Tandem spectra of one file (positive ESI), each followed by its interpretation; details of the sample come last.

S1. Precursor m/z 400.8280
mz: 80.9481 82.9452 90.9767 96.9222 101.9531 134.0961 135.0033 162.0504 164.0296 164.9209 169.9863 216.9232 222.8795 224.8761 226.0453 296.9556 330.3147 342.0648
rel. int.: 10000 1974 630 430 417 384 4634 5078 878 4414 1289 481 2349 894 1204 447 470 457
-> Likely inorganic or metal-containing ion. Eluted at 0.3 min.

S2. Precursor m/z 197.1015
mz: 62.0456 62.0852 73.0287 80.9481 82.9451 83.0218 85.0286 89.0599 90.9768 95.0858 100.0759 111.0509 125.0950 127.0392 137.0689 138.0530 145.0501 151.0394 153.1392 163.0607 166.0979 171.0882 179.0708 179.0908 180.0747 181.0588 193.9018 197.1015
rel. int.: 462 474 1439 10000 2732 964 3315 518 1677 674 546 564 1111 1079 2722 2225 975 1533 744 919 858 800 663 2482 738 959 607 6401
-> Composition C6H14N4NaO2+; not identified further. Another ion of the same compound would help confirm this. Eluted at 0.5 min.

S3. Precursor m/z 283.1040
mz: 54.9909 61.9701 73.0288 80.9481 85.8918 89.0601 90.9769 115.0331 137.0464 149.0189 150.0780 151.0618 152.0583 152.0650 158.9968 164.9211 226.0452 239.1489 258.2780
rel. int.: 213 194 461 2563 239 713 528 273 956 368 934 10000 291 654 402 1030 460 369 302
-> Likely formula C11H14N4O5 ([M+H]+, ion C11H15N4O5+). Eluted at 0.5 min.
Peak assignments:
- 73.0288 C3H5O2+
- 89.0601 C4H9O2+
- 137.0464 C5H5N4O+
- 151.0618 C6H7N4O+
Ranked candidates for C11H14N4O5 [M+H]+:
- 1-Methylinosine, Cn1cnc2c(ncn2C2OC(CO)C(O)C2O)c1=O: 0.20
- 6-O-methylinosine, COc1ncnc2c1ncn2C1OC(CO)C(O)C1O: 0.15
- Cn1cnc(=O)c2ncn(C3OC(CO)C(O)C3O)c21: 0.03
- dehydrocoformycin, O=C1CNC=Nc2c1ncn2C1OC(CO)C(O)C1O: 0.03
- something else: 0.59

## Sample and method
Organism: Homo sapiens
Mass spectrometer: Q Exactive
Material: serum
Dataset: U19 T1000 Serum Untargeted Metabolomics
